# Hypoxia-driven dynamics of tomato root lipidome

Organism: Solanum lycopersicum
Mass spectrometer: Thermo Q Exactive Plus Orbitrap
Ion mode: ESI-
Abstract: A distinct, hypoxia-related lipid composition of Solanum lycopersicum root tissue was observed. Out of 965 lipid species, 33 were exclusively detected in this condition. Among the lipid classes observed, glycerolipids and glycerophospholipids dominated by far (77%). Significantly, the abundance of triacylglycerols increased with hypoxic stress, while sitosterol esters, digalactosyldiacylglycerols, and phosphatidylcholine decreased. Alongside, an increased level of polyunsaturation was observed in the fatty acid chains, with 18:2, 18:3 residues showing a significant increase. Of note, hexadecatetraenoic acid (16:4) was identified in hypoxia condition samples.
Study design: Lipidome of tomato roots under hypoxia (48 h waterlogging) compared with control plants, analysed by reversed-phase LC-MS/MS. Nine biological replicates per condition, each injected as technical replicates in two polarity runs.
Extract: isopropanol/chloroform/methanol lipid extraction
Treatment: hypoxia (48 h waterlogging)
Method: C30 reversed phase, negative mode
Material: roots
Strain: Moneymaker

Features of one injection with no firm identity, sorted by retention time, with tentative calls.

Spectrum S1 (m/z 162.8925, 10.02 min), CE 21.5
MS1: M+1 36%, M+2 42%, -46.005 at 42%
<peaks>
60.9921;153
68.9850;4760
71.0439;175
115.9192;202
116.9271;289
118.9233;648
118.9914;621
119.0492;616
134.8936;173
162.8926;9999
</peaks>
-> Reads as inorganic or metal-containing ion. This scan alone may not settle the call.

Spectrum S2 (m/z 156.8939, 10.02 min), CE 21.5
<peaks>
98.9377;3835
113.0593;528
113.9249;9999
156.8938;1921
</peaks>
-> Reads as inorganic or metal-containing ion. The spectrum may be mixed.

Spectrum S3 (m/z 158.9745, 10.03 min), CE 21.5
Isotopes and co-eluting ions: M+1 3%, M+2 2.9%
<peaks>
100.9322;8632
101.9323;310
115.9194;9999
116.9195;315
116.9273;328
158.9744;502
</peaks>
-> Reads as inorganic or metal-containing ion.

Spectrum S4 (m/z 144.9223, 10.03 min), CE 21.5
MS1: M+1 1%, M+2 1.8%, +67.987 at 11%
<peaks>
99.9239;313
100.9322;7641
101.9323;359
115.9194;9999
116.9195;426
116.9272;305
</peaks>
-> Reads as inorganic or metal-containing ion.

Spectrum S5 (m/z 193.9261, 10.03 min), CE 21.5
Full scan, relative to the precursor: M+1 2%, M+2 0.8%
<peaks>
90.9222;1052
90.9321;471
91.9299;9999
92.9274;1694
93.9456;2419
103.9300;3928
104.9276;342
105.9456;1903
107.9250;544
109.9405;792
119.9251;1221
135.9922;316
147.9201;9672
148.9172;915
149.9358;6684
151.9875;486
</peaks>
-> Reads as inorganic or metal-containing ion.

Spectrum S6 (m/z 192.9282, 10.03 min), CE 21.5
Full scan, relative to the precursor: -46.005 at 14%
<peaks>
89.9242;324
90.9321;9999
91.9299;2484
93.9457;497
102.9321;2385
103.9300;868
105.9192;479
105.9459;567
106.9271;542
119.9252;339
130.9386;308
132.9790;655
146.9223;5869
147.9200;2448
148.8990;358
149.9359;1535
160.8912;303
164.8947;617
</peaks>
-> Reads as inorganic or metal-containing ion.

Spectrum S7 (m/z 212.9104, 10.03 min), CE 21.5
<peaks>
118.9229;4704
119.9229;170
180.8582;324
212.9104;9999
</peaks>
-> Reads as inorganic or metal-containing ion.

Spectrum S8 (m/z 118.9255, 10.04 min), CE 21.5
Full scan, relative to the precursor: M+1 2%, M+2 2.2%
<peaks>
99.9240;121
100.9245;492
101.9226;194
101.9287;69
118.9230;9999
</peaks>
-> Reads as inorganic or metal-containing ion.
